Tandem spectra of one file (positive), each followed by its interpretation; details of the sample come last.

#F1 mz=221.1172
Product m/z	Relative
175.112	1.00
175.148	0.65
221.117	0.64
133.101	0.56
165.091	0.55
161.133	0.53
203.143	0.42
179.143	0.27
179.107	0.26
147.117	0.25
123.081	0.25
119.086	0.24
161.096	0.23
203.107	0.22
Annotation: C13H17O3+; most likely C13H16O3 as [M+H]+. No structure assigned. (p = 0.80). tR 983 s.
Peak formulas, by exact mass: 221.117: C13H17O3+ (precursor); 203.107: C13H15O2+; 179.107: C11H15O2+; 175.112: C12H15O+; 165.091: C10H13O2+; 161.096: C11H13O+; 147.117: C11H15+; 133.101: C10H13+; 123.081: C8H11O+; 119.086: C9H11+

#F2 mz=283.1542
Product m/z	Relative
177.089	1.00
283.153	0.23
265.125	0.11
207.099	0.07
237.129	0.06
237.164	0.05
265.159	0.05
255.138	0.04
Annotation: The ion is C15H23O5+. A better scan would help confirm this. Some main peaks are unassigned, so the spectrum may be mixed. tR 972 s.

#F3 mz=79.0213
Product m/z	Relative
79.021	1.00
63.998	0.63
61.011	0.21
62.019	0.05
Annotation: Best structure, with high confidence: Dimethyl sulfoxide, C[S+](C)[O-] (C2H6OS, [M+H]+). (p = 0.90). tR 988 s.
Possible structures for C2H6OS [M+H]+ (probability): Dimethyl sulfoxide, C[S+](C)[O-] (90%); not listed (10%)
Peak formulas, by exact mass: 79.021: C2H7OS+ (precursor); 61.011: C2H5S+

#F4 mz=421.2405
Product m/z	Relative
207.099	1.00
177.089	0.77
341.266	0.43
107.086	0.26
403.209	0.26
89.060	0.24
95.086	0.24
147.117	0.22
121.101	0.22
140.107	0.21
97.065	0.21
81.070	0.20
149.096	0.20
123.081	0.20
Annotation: Best ion formula, uncertain: C18H38NaO9+. This ion alone may not settle the call. (p = 0.72). tR 970 s.
Peak formulas, by exact mass: 149.096: C10H13O+; 147.117: C11H15+; 123.081: C8H11O+; 121.101: C9H13+; 107.086: C8H11+; 97.065: C6H9O+; 95.086: C7H11+; 89.060: C4H9O2+; 81.070: C6H9+

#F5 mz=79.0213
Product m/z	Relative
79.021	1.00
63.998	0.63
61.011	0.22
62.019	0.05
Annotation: Best structure, with high confidence: Dimethyl sulfoxide, C[S+](C)[O-] (C2H6OS, [M+H]+). (p = 0.90). tR 977 s.
Possible structures for C2H6OS [M+H]+ (probability): Dimethyl sulfoxide, C[S+](C)[O-] (90%); not listed (10%)
Peak formulas, by exact mass: 79.021: C2H7OS+ (precursor); 61.011: C2H5S+

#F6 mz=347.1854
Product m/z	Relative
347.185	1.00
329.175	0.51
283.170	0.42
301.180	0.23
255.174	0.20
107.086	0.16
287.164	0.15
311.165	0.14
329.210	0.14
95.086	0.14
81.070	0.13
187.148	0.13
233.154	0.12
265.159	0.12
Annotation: The ion is C20H27O5+. A better scan would help confirm this. (p = 0.97). tR 981 s.
Peak formulas, by exact mass: 347.185: C20H27O5+ (precursor); 329.175: C20H25O4+; 311.165: C20H23O3+; 301.180: C19H25O3+; 287.164: C18H23O3+; 283.170: C19H23O2+; 265.159: C19H21O+; 255.174: C18H23O+; 233.154: C15H21O2+; 187.148: C14H19+; 107.086: C8H11+; 95.086: C7H11+; 81.070: C6H9+

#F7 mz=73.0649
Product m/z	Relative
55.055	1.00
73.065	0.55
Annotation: C4H9O+; most likely C4H8O as [M+H]+. No structure assigned. Likely class: Organooxygen compounds. (p = 0.95). tR 972 s.
Possible structures for C4H8O [M+H]+ (probability): Butanone, CCC(C)=O (47%); 2-methylpropanal, CC(C)C=O (11%); not listed (42%)
Peak formulas, by exact mass: 73.065: C4H9O+ (precursor); 55.055: C4H7+

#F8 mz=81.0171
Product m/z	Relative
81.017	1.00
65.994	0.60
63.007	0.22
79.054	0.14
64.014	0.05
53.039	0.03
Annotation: Mass differences fit H2O to 63.007. tR 972 s.

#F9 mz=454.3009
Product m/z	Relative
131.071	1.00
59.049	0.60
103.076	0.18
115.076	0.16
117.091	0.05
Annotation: Best ion formula, uncertain: C21H44NO9+. (p = 0.64). tR 988 s.
Peak formulas, by exact mass: 131.071: C6H11O3+; 117.091: C6H13O2+; 115.076: C6H11O2+; 103.076: C5H11O2+; 59.049: C3H7O+

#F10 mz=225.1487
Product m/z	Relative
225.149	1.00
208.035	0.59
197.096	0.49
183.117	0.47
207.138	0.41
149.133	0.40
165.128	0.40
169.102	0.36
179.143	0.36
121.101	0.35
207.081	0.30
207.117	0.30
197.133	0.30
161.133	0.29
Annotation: C13H21O3+; most likely C13H20O3 as [M+H]+. No structure assigned. (p = 0.76). tR 965 s.
Peak formulas, by exact mass: 225.149: C13H21O3+ (precursor); 207.138: C13H19O2+; 179.143: C12H19O+; 165.128: C11H17O+; 161.133: C12H17+; 149.133: C11H17+; 121.101: C9H13+

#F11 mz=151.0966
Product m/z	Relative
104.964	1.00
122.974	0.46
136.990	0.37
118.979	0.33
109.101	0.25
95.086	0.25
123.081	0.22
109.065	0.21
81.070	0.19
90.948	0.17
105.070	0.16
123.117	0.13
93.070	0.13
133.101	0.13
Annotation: C6H15O4+; most likely C6H14O4 as [M+H]+. No structure assigned. Some main peaks are unassigned, so the spectrum may be mixed. tR 963 s.

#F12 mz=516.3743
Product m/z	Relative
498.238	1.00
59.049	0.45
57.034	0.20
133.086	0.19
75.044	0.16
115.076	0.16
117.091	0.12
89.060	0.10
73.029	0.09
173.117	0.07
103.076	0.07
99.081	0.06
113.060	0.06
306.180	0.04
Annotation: Best ion formula, uncertain: C24H54NO10+. This ion alone may not settle the call. (p = 0.54). tR 972 s.
Peak formulas, by exact mass: 173.117: C9H17O3+; 133.086: C6H13O3+; 117.091: C6H13O2+; 115.076: C6H11O2+; 113.060: C6H9O2+; 103.076: C5H11O2+; 99.081: C6H11O+; 89.060: C4H9O2+; 75.044: C3H7O2+; 73.029: C3H5O2+; 59.049: C3H7O+; 57.034: C3H5O+

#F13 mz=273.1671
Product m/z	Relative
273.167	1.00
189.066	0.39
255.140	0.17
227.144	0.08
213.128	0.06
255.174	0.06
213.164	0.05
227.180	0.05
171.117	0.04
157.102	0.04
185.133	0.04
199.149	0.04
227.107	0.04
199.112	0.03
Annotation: Low-mass fragments fit 171.117 C13H15+, 157.102 C12H13+. tR 979 s.

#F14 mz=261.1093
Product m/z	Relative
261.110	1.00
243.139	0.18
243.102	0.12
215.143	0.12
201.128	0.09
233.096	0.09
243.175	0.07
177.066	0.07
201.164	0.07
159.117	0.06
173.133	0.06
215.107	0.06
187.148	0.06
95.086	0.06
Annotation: Best ion formula, uncertain: C13H18NaO4+. A better scan would help confirm this. tR 985 s.

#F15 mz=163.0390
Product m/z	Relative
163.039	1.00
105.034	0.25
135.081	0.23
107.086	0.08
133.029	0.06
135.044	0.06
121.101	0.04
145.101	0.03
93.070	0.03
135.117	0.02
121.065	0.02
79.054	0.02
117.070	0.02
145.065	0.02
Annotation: The ion is C9H7O3+. tR 988 s.

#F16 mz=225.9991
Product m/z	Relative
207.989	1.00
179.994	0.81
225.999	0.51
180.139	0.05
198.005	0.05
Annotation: Likely 2-(1,3-benzothiazol-2-ylsulfanyl)acetic acid, O=C(O)CSc1nc2ccccc2s1 (C9H7NO2S2, [M+H]+). Likely class: Benzothiazoles. (p = 0.79). tR 964 s.
Possible structures for C9H7NO2S2 [M+H]+ (probability): 2-(1,3-benzothiazol-2-ylsulfanyl)acetic acid, O=C(O)CSc1nc2ccccc2s1 (79%); not listed (21%)
Peak formulas, by exact mass: 225.999: C9H8NO2S2+ (precursor); 207.989: C9H6NOS2+; 198.005: C8H8NOS2+; 179.994: C8H6NS2+

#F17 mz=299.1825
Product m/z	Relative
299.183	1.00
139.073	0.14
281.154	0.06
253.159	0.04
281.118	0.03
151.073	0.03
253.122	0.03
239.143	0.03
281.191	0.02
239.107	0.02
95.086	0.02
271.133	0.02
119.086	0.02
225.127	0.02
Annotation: Low-mass fragments fit 119.086 C9H11+, 95.086 C7H11+. tR 967 s.

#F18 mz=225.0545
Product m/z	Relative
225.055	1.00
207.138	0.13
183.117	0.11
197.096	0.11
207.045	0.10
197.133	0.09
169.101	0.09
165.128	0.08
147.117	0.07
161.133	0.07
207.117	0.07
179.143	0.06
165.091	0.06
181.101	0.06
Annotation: The ion is C14H9O3+. May be an in-source fragment. tR 971 s.

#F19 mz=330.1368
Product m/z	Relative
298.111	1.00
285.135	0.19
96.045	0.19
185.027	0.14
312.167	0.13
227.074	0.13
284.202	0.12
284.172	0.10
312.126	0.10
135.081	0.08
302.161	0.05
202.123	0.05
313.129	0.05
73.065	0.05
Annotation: Likely Metolachlor ESA, CCc1cccc(C)c1N(C(=O)CS(=O)(=O)O)C(C)COC (C15H23NO5S, [M+H]+). (p = 0.76). tR 975 s.
Possible structures for C15H23NO5S [M+H]+ (probability): Metolachlor ESA, CCc1cccc(C)c1N(C(=O)CS(=O)(=O)O)C(C)COC (76%); not listed (24%)
Peak formulas, by exact mass: 312.126: C15H22NO4S+; 298.111: C14H20NO4S+; 227.074: C11H15O3S+; 202.123: C13H16NO+; 185.027: C8H9O3S+; 135.081: C9H11O+; 96.045: C5H6NO+; 73.065: C4H9O+

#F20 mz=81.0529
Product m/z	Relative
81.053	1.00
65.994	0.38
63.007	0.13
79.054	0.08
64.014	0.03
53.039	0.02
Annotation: Best ion formula, uncertain: C5H6N+. The selected precursor is its M+1 isotope peak. tR 975 s.

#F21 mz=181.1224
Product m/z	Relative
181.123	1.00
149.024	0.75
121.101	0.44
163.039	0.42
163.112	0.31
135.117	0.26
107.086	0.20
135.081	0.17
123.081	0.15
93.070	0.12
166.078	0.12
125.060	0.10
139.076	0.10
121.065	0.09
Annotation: The ion is C11H17O2+. (p = 0.99). tR 983 s.
Peak formulas, by exact mass: 181.123: C11H17O2+ (precursor); 163.112: C11H15O+; 139.076: C8H11O2+; 135.117: C10H15+; 135.081: C9H11O+; 125.060: C7H9O2+; 123.081: C8H11O+; 121.101: C9H13+; 121.065: C8H9O+; 107.086: C8H11+; 93.070: C7H9+

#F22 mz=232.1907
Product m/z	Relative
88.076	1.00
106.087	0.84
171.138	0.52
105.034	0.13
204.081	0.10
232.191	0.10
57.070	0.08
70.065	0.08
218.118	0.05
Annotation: [M+H]+ of C12H25NO3; best candidate, uncertain: N,N-bis(2-hydroxyethyl)octanamide, CCCCCCCC(=O)N(CCO)CCO. Likely class: Fatty Acyls. (p = 0.68). tR 977 s.
Possible structures for C12H25NO3 [M+H]+ (probability): N,N-bis(2-hydroxyethyl)octanamide, CCCCCCCC(=O)N(CCO)CCO (68%); not listed (32%)
Peak formulas, by exact mass: 232.191: C12H26NO3+ (precursor); 171.138: C10H19O2+; 106.087: C4H12NO2+; 88.076: C4H10NO+; 70.065: C4H8N+; 57.070: C4H9+

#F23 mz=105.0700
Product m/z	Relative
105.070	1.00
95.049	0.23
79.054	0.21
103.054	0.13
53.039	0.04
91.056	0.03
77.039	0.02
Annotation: The ion is C8H9+. tR 963 s.

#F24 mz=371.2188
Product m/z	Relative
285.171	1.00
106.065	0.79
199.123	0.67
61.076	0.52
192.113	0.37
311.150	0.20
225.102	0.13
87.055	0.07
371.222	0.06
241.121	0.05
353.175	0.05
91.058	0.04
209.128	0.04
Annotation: [M+H]+ of C19H26N6O2; best candidate, uncertain: CN(C)NC(=O)Nc1ccc(Cc2ccc(NC(=O)NN(C)C)cc2)cc1. Likely class: Benzene and substituted derivatives. (p = 0.54). tR 981 s.
Possible structures for C19H26N6O2 [M+H]+ (probability): CN(C)NC(=O)Nc1ccc(Cc2ccc(NC(=O)NN(C)C)cc2)cc1 (54%); CN(C)NC(=O)Nc1ccccc1Cc1ccccc1NC(=O)NN(C)C (5%); not listed (41%)
Peak formulas, by exact mass: 371.222: C19H27N6O2+ (precursor); 311.150: C17H19N4O2+; 285.171: C16H21N4O+; 225.102: C14H13N2O+; 209.128: C11H17N2O2+; 199.123: C13H15N2+; 192.113: C10H14N3O+; 106.065: C7H8N+; 87.055: C3H7N2O+; 61.076: C2H9N2+

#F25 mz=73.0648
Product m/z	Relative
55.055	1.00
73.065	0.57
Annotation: C4H9O+; most likely C4H8O as [M+H]+. No structure assigned. Likely class: Organooxygen compounds. (p = 0.95). tR 985 s.
Possible structures for C4H8O [M+H]+ (probability): Butanone, CCC(C)=O (47%); 2-methylpropanal, CC(C)C=O (11%); not listed (42%)
Peak formulas, by exact mass: 73.065: C4H9O+ (precursor); 55.055: C4H7+

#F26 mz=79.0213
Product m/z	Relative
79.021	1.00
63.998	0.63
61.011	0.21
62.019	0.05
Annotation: Best structure, with high confidence: Dimethyl sulfoxide, C[S+](C)[O-] (C2H6OS, [M+H]+). (p = 0.90). tR 966 s.
Possible structures for C2H6OS [M+H]+ (probability): Dimethyl sulfoxide, C[S+](C)[O-] (90%); not listed (10%)
Peak formulas, by exact mass: 79.021: C2H7OS+ (precursor); 61.011: C2H5S+

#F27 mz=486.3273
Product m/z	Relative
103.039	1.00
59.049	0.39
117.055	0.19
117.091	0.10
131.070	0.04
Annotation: C22H48NO10+; most likely C22H44O10 as [M+NH4]+. No structure assigned. Likely class: Carboxylic acids and derivatives. (p = 0.89). tR 983 s.
Possible structures for C22H44O10 [M+NH4]+ (probability): COCCOCCOCCOCCOCCOCCOCCOCCC(=O)OC(C)(C)C (22%); CCOCCOCCOCCOCCOCCOCCOCCOCC(=O)OC(C)(C)C (7%); COCCOCCCOCCOCCOCCOCCOCCOCC(=O)OC(C)(C)C (in silico) (3%); not listed (68%)
Peak formulas, by exact mass: 131.070: C6H11O3+; 117.091: C6H13O2+; 117.055: C5H9O3+; 103.039: C4H7O3+; 59.049: C3H7O+

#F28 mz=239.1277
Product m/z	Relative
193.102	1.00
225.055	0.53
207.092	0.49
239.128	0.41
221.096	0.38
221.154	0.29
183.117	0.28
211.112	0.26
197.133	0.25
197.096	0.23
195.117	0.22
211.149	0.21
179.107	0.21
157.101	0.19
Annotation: Best ion formula, uncertain: C13H19O4+. tR 985 s.

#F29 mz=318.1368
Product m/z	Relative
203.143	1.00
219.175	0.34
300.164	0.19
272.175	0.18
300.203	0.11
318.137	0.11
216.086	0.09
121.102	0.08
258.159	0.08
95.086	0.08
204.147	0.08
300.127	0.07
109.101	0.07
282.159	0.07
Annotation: Low-mass fragments fit 121.102 C9H13+, 109.101 C8H13+, 95.086 C7H11+. tR 986 s.

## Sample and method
Acquired on: Q Exactive HF
Study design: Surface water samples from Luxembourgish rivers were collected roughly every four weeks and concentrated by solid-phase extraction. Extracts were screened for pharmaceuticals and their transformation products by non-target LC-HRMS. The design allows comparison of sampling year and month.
Material: river surface water
Setting: river, Luxembourg monitoring
Method: LC-HRMS Q Exactive HF, positive mode
Extract: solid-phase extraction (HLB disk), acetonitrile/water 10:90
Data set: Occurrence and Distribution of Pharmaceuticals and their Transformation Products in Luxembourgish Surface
